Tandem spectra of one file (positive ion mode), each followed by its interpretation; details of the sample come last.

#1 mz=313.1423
data = {91.054: (100, "C7H7+"), 92.056: 5, 105.075: 8, 122.033: 7, 139.023: 5, 149.023: (69, "C8H5O3+"), 150.023: 5, 159.003: 5, 173.004: 4, 191.027: 5, 205.087: 20, 206.085: 5, 275.959: 5, 288.924: 5}
Which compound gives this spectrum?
Tentatively Benzyl butyl phthalate, CCCCOC(=O)c1ccccc1C(=O)OCc1ccccc1 or a related isomer (C19H20O4, [M+H]+). Likely class: Benzene and substituted derivatives. A better scan would help confirm this. tR 5.0 min.
Candidates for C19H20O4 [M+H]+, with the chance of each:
Benzyl butyl phthalate, CCCCOC(=O)c1ccccc1C(=O)OCc1ccccc1, p=0.54
not listed, p=0.46

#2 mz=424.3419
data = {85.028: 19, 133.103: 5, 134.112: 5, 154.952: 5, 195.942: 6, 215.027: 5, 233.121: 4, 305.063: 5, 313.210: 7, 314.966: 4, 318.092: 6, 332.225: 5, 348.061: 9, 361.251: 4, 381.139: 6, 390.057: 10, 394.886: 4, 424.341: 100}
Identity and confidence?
Tentative composition C25H46NO4+. A better scan would help confirm this. tR 4.6 min.

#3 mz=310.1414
data = {129.070: (9, "C10H9+"), 136.976: 10, 138.052: 17, 151.031: 14, 192.944: 9, 193.054: 10, 223.054: 8, 227.867: 11, 232.117: 11, 236.874: 10, 238.084: (11, "C15H12NO2+"), 240.064: (100, "C14H10NO3+"), 243.123: 10, 260.891: 11, 270.313: 13, 287.104: 11, 292.102: 10, 310.145: (43, "C19H20NO3+ (precursor)")}
What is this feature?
Ion C19H20NO3+, likely [M+H]+ of C19H19NO3; structure open. A better scan would help confirm this. tR 5.8 min.

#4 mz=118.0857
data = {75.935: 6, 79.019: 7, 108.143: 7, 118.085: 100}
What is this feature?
Tentative composition C5H12NO2+. tR 5.5 min.

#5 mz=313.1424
data = {79.022: 6, 91.053: (100, "C7H7+"), 121.032: 5, 149.023: (98, "C8H5O3+"), 167.033: (6, "C8H7O4+"), 179.017: 6, 185.024: 5, 190.026: 4, 190.961: 5, 205.083: 11, 206.084: 4, 239.074: 6, 244.270: 6, 248.973: 8, 266.983: 7, 267.994: 8, 284.920: 5, 289.136: 4}
Which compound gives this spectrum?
Tentatively Benzyl butyl phthalate, CCCCOC(=O)c1ccccc1C(=O)OCc1ccccc1 or a related isomer (C19H20O4, [M+H]+). Likely class: Benzene and substituted derivatives. A better scan would help confirm this. tR 5.0 min.
Candidates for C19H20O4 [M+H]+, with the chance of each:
Benzyl butyl phthalate, CCCCOC(=O)c1ccccc1C(=O)OCc1ccccc1, p=0.54
not listed, p=0.46

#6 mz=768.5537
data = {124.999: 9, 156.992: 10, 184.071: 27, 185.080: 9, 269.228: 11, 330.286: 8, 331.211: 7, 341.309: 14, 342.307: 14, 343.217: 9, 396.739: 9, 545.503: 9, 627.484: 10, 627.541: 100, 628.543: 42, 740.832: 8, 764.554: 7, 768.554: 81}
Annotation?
Ion formula C43H79NO8P+; adduct and structure open. tR 5.9 min.

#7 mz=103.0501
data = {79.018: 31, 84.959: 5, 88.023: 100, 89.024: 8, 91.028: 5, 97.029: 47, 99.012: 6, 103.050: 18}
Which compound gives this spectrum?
Tentative composition C3H7N2O2+. A better scan would help confirm this. Much of the strong signal is not assigned to this ion. tR 4.6 min.

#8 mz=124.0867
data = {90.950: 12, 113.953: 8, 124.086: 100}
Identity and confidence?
Tentative composition C6H10N3+. A better scan would help confirm this. tR 5.4 min.

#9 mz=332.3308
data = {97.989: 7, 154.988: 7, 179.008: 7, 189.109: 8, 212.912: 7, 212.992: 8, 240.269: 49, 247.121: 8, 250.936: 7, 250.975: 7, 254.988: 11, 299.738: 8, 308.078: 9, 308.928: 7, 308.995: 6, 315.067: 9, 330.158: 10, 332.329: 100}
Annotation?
Tentatively Benzyl-dimethyl-tetradecylammonium, CCCCCCCCCCCCCC[N+](C)(C)Cc1ccccc1 or a related isomer (C23H42N, [M]+). tR 5.2 min.

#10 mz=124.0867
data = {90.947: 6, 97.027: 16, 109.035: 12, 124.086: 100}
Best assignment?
Tentative composition C6H10N3+. tR 5.8 min.

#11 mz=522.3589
data = {104.107: (24, "C5H14NO+"), 124.999: (13, "C2H6O4P+"), 173.023: 5, 175.074: (4, "C11H11O2+"), 184.073: (81, "C5H15NO4P+"), 240.985: 4, 266.259: 5, 268.826: 4, 308.066: 5, 339.289: (6, "C21H39O3+"), 385.474: 4, 405.167: 7, 408.863: 4, 463.129: 7, 504.337: 6, 507.510: 5, 508.009: 4, 522.356: (100, "C26H53NO7P+ (precursor)")}
What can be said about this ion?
Tentative composition C26H53NO7P+. Likely class: Glycerophospholipids. tR 4.7 min.

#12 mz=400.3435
data = {85.028: (100, "C4H5O2+"), 197.013: 7, 221.225: (13, "C16H29+"), 232.949: 8, 262.920: 9, 263.965: 7, 271.133: 8, 283.264: (21, "C18H35O2+"), 322.146: 8, 328.189: 11, 340.905: 8, 343.155: 9, 357.147: 16, 364.690: 8, 378.442: 11, 380.246: 9, 382.331: (10, "C23H44NO3+"), 400.340: (99, "C23H46NO4+ (precursor)")}
What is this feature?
Tentative composition C23H46NO4+. Likely class: Fatty Acyls. tR 4.9 min.

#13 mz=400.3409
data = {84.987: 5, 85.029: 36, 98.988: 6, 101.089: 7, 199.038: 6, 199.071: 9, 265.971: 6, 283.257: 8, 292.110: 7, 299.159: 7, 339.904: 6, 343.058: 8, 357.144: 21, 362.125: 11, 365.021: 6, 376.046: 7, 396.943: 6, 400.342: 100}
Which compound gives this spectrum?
Tentative composition C23H46NO4+. tR 4.9 min.

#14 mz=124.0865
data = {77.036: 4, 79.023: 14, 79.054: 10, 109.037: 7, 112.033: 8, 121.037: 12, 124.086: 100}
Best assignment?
Tentative composition C6H10N3+. A better scan would help confirm this. tR 5.1 min.

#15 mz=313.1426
data = {91.054: (100, "C7H7+"), 92.056: 8, 149.022: 72, 151.027: 5, 163.030: 6, 169.034: 5, 185.057: 5, 205.080: 10, 242.055: 5, 254.982: 5, 264.974: 4, 273.048: 4}
Best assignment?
Tentatively Benzyl butyl phthalate, CCCCOC(=O)c1ccccc1C(=O)OCc1ccccc1 or a related isomer (C19H20O4, [M+H]+). Likely class: Benzene and substituted derivatives. A better scan would help confirm this. tR 5.0 min.
Candidates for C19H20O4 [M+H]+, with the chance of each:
Benzyl butyl phthalate, CCCCOC(=O)c1ccccc1C(=O)OCc1ccccc1, p=0.54
not listed, p=0.46

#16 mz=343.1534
data = {105.032: 11, 163.076: (100, "C10H11O2+"), 164.079: 14, 188.972: 4, 199.120: 4, 290.071: 5}
Identity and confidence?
Tentative composition C20H23O5+. A better scan would help confirm this. tR 4.7 min.
Candidates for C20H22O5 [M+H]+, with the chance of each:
Di(propylene glycol) dibenzoate, CC(COCC(C)OC(=O)c1ccccc1)OC(=O)c1ccccc1, p=0.13
not listed, p=0.87

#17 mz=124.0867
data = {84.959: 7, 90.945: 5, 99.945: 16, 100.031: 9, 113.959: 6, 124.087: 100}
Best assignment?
Tentative composition C6H10N3+. A better scan would help confirm this. tR 5.8 min.

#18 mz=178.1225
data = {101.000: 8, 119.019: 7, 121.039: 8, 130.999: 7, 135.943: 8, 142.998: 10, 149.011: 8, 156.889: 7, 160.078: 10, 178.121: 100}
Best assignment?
Tentative composition C11H16NO+. A better scan would help confirm this. tR 5.1 min.

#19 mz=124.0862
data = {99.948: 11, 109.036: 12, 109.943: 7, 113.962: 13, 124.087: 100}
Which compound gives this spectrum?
Tentative composition C6H10N3+. A better scan would help confirm this. tR 6.0 min.

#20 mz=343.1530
data = {105.033: (19, "C7H5O+"), 163.075: (100, "C10H11O2+"), 164.079: 10}
Best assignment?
Tentative composition C20H23O5+. A better scan would help confirm this. tR 4.7 min.
Candidates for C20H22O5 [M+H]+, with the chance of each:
Di(propylene glycol) dibenzoate, CC(COCC(C)OC(=O)c1ccccc1)OC(=O)c1ccccc1, p=0.13
not listed, p=0.87

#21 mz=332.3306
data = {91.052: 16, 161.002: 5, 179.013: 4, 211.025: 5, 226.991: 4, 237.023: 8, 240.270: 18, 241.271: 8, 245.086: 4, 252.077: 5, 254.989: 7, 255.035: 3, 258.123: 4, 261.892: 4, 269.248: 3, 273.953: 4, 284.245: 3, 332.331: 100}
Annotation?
Ion formula C23H42N+; adduct and structure open. tR 5.2 min.

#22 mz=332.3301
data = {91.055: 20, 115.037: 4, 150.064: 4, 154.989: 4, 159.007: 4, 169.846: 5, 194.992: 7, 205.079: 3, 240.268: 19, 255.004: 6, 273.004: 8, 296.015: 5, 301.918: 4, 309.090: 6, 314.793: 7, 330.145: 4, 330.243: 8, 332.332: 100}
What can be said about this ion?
Tentatively Benzyl-dimethyl-tetradecylammonium, CCCCCCCCCCCCCC[N+](C)(C)Cc1ccccc1 or a related isomer (C23H42N, [M]+). tR 5.2 min.

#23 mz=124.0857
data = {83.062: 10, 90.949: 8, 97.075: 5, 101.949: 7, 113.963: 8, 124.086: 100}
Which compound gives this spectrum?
Tentative composition C6H10N3+. A better scan would help confirm this. tR 6.0 min.

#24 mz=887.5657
data = {119.083: 7, 123.080: (9, "C8H11O+"), 148.117: 6, 167.077: 9, 283.027: 15, 341.288: 13, 393.379: 7, 424.513: 6, 600.110: 8, 625.523: 37, 627.537: (100, "C41H71O4+"), 628.538: 45, 629.555: 26, 630.565: 10, 773.381: 7, 815.470: (8, "C42H72O13P+"), 885.513: 13, 885.572: 7}
Best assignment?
Probably PI 38:4, C47H83O13P, as [M+H]+. tR 5.2 min.

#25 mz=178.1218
data = {119.048: (24, "C8H7O+"), 135.923: 9, 160.003: 6, 171.983: 7, 178.121: (100, "C11H16NO+ (precursor)")}
Annotation?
Tentative composition C11H16NO+. tR 5.6 min.

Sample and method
Sample origin: Mus musculus
MS platform: maXis
Study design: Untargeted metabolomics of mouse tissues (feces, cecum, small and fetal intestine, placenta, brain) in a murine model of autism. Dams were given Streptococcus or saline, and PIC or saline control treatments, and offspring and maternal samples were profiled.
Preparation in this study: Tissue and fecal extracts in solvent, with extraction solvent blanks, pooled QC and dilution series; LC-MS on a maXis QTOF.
Study: CalTech murine model autism study
